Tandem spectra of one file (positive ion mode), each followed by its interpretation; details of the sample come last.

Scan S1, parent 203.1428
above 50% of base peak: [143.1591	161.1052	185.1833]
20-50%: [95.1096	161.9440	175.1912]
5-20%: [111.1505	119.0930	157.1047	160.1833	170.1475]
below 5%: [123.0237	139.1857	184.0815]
Ion formula probably C14H19O+. A better scan would help confirm this. Some main peaks are unassigned, so the spectrum may be mixed. Retention time: 14.7 min.

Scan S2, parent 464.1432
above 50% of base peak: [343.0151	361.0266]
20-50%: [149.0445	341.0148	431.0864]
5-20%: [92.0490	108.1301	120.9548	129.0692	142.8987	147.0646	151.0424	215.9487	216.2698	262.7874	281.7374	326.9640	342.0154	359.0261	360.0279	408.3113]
Small ions: 149.0445 C5H9O5+, 129.0692 C10H9+, 92.0490 C6H6N+. Retention time: 16.6 min.

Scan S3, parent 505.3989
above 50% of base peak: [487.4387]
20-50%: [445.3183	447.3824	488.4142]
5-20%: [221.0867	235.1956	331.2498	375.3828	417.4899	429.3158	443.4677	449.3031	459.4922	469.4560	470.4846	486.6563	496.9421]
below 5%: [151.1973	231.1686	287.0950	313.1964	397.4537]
Ion formula probably C30H53N2O4+. A better scan would help confirm this. Some main peaks are unassigned, so the spectrum may be mixed. Retention time: 15.6 min.

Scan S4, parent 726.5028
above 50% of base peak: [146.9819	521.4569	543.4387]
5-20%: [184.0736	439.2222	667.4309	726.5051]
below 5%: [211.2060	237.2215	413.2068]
Ion C38H74NNaO8P+, likely [M+Na]+ of C38H74NO8P; structure open. Class: Glycerophospholipids. Confidence 0.87. Retention time: 16.5 min.
Peak formulas, by exact mass: 146.9819 C2H5NaO4P+ | 439.2222 C21H37NaO6P+ | 521.4569 C33H61O4+ | 667.4309 C35H65NaO8P+ loss of C3H9N | 726.5051 C38H74NNaO8P+ precursor

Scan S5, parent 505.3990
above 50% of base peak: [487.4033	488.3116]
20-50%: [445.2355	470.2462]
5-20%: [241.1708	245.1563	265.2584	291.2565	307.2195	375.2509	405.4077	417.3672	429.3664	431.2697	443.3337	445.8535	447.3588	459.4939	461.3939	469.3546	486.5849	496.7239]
Ion formula probably C30H53N2O4+. A better scan would help confirm this. Some main peaks are unassigned, so the spectrum may be mixed. Retention time: 16.1 min.

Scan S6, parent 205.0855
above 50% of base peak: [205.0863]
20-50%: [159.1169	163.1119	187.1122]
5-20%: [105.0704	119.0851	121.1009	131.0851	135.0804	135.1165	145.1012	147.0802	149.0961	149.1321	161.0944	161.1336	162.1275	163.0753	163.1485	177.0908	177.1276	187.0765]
Ion formula probably C12H13O3+. A better scan would help confirm this. Retention time: 14.9 min.

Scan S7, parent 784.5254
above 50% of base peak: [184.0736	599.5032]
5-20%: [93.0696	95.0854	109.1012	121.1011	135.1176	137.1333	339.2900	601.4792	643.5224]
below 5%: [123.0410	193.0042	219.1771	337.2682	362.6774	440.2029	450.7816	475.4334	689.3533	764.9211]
Small ions: 121.1011 C9H13+, 109.1012 C8H13+, 95.0854 C7H11+, 93.0696 C7H9+. Retention time: 14.7 min.

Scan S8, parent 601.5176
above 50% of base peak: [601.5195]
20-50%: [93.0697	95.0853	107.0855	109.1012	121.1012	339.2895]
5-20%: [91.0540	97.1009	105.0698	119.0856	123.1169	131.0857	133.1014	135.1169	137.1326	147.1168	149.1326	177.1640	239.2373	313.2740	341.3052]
Ion formula probably C39H69O4+. Retention time: 16.5 min.
Peak formulas, by exact mass: 91.0540 C7H7+ | 93.0697 C7H9+ | 95.0853 C7H11+ | 97.1009 C7H13+ | 105.0698 C8H9+ | 107.0855 C8H11+ | 109.1012 C8H13+ | 119.0856 C9H11+ | 121.1012 C9H13+ | 123.1169 C9H15+ | 131.0857 C10H11+ | 133.1014 C10H13+ | 135.1169 C10H15+ | 137.1326 C10H17+ | 147.1168 C11H15+ | 149.1326 C11H17+ | 177.1640 C13H21+ | 239.2373 C16H31O+ | 313.2740 C19H37O3+ | 339.2895 C21H39O3+ | 341.3052 C21H41O3+ | 601.5195 C39H69O4+ precursor

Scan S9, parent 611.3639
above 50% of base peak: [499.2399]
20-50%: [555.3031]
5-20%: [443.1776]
Ion formula probably C40H52O3P+. Class: Benzene and substituted derivatives. Confidence 0.66. Retention time: 16.0 min.
Possible structures for C40H51O3P [M+H]+ (probability): CC(C)(C)c1ccc(OP(Oc2ccc(-c3ccccc3)cc2)Oc2ccc(C(C)(C)C)cc2C(C)(C)C)c(C(C)(C)C)c1 (in silico), p=0.10 | something else, p=0.90
Peak formulas, by exact mass: 443.1776 C28H28O3P+ loss of C12H24 | 499.2399 C32H36O3P+ loss of C8H16 | 555.3031 C36H44O3P+ loss of C4H8

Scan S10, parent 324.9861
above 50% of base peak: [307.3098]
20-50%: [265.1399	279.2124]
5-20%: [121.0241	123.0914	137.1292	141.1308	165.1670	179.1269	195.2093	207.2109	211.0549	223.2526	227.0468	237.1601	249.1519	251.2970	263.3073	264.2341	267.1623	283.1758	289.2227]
Small ions: 123.0914 C7H11N2+. Retention time: 16.6 min.

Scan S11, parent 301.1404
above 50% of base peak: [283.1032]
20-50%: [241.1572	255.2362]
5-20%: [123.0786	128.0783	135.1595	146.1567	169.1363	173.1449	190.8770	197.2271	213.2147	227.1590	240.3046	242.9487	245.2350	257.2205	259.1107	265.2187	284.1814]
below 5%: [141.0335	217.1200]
Ion formula probably C16H22NaO4+. Some main peaks are unassigned, so the spectrum may be mixed. Retention time: 15.0 min.

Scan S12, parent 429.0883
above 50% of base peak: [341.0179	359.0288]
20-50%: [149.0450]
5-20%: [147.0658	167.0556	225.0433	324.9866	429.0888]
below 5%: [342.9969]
Likely siloxane background ion. Confidence 0.95. Retention time: 16.6 min.

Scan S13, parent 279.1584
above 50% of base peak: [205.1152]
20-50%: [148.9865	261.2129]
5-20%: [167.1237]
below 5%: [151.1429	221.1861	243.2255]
The ion is C16H23O4+. A better scan would help confirm this. Some main peaks are unassigned, so the spectrum may be mixed. Retention time: 16.5 min.

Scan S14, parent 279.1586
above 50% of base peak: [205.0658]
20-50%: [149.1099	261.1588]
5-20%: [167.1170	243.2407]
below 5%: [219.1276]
The ion is C16H23O4+. A better scan would help confirm this. Some main peaks are unassigned, so the spectrum may be mixed. Retention time: 15.3 min.

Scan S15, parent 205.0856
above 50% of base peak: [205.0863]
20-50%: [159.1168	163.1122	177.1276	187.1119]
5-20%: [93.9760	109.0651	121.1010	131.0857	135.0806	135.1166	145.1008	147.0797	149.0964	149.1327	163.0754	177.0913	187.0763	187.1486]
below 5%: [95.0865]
Ion formula probably C12H13O3+. A better scan would help confirm this. Retention time: 15.6 min.

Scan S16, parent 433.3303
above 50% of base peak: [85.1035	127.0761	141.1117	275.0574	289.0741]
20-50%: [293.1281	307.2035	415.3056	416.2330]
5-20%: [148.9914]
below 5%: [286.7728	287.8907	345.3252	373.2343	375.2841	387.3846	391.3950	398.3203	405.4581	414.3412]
Ion formula probably C27H45O4+. A better scan would help confirm this. Some main peaks are unassigned, so the spectrum may be mixed. Retention time: 14.9 min.

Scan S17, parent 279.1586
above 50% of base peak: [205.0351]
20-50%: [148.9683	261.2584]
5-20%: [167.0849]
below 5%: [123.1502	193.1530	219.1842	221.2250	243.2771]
The ion is C16H23O4+. A better scan would help confirm this. Some main peaks are unassigned, so the spectrum may be mixed. Retention time: 16.1 min.

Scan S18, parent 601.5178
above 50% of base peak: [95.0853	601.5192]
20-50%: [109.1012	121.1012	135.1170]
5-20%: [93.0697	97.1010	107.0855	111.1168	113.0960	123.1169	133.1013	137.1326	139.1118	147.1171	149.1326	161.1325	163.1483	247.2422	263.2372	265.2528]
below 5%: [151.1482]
Ion C39H69O4+, likely [M+H-H2O]+ of C39H70O5; structure open. Confidence 0.84. Retention time: 15.6 min.
Peak formulas, by exact mass: 93.0697 C7H9+ | 95.0853 C7H11+ | 97.1010 C7H13+ | 107.0855 C8H11+ | 109.1012 C8H13+ | 111.1168 C8H15+ | 113.0960 C7H13O+ | 121.1012 C9H13+ | 123.1169 C9H15+ | 133.1013 C10H13+ | 135.1170 C10H15+ | 137.1326 C10H17+ | 139.1118 C9H15O+ | 147.1171 C11H15+ | 149.1326 C11H17+ | 151.1482 C11H19+ | 161.1325 C12H17+ | 163.1483 C12H19+ | 247.2422 C18H31+ | 263.2372 C18H31O+ | 265.2528 C18H33O+ | 601.5192 C39H69O4+ precursor

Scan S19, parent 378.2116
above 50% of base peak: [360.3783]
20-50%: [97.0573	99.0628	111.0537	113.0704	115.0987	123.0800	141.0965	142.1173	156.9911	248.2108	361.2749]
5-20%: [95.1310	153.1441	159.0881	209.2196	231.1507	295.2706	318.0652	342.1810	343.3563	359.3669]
Small ions: 113.0704 C5H9N2O+. Retention time: 15.6 min.

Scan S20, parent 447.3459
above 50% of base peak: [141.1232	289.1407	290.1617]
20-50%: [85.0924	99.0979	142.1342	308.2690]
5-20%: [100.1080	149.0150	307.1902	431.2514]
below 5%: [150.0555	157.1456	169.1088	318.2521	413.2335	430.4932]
Ion formula probably C28H47O4+. A better scan would help confirm this. Some main peaks are unassigned, so the spectrum may be mixed. Retention time: 16.1 min.

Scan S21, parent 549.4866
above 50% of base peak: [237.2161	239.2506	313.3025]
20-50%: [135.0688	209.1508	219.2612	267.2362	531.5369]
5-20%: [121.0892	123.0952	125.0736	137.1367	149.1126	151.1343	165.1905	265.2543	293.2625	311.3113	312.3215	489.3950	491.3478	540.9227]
The ion is C35H65O4+. A better scan would help confirm this. Some main peaks are unassigned, so the spectrum may be mixed. Retention time: 15.0 min.

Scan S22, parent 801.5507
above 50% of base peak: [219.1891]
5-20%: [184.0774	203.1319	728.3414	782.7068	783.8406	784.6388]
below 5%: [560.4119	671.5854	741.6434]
Ion formula probably C48H73N4O6+. This ion alone may not settle the call. Some main peaks are unassigned, so the spectrum may be mixed. Retention time: 14.9 min.

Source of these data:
Source: Homo sapiens
Instrument: LTQ Orbitrap Velos
Study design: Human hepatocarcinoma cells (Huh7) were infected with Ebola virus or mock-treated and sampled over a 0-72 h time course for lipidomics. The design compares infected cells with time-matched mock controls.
Material: hepatocarcinoma cell line cells
Extract: chloroform/methanol lipid phase (MPLEx)
Method: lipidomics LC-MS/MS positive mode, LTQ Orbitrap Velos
Time: 72 h
Treatment: mock infection (no virus)
Data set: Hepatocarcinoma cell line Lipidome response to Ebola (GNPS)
Tags: omics, lipidomics, Ebola
